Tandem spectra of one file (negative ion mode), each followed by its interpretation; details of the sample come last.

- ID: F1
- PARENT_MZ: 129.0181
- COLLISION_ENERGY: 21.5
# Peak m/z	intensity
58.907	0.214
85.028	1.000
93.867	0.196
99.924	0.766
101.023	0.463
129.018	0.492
Reads as inorganic or metal-containing ion. A better scan would help confirm this. The spectrum may be mixed. Retention time: 1001 s.

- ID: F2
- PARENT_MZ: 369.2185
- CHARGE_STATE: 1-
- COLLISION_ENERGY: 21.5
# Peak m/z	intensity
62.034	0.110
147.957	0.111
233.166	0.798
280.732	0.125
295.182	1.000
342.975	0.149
Best ion formula, uncertain: C22H29N2O3-. Retention time: 1002 s.
Peak formulas, by exact mass: 295.182: C19H23N2O-; 233.166: C14H21N2O-

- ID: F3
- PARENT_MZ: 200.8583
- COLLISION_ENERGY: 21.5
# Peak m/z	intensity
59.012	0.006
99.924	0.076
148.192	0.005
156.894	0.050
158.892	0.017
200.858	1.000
Reads as inorganic or metal-containing ion. Retention time: 1002 s.

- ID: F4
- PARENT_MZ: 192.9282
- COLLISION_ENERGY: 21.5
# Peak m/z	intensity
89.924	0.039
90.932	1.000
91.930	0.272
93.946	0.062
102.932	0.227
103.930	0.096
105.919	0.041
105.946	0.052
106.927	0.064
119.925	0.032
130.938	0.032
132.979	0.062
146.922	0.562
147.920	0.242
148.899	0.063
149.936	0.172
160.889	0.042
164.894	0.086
Reads as inorganic or metal-containing ion. Retention time: 1000 s.

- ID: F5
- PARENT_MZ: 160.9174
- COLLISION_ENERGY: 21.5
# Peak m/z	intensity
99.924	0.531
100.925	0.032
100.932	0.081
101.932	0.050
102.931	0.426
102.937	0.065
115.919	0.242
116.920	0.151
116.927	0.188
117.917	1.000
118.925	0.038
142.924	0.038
Reads as inorganic or metal-containing ion. The spectrum may be mixed. Retention time: 1000 s.

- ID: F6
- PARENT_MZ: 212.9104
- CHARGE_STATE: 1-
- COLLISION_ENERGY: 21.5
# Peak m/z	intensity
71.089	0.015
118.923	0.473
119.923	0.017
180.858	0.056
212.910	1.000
Reads as inorganic or metal-containing ion. Retention time: 1000 s.

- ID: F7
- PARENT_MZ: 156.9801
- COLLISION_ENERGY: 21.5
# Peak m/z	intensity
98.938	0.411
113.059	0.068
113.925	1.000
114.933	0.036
Reads as inorganic or metal-containing ion. Retention time: 1000 s.

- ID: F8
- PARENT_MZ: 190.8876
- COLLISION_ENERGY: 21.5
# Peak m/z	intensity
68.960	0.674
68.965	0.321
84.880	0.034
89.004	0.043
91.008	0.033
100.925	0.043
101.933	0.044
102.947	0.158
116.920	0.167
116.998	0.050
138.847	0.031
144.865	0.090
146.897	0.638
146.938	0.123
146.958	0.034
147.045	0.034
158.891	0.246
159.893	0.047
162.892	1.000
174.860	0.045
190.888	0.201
Reads as inorganic or metal-containing ion. The spectrum may be mixed. Retention time: 1001 s.

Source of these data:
Source: Solanum lycopersicum
Acquired on: Thermo Q Exactive Plus Orbitrap
Preparation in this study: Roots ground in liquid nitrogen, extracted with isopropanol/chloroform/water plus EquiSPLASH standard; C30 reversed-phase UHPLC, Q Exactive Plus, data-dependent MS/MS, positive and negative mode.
Sample: material: roots; extract: isopropanol/chloroform/methanol lipid extraction; method: C30 reversed phase, negative mode; treatment: hypoxia (48 h waterlogging); strain: Moneymaker
Data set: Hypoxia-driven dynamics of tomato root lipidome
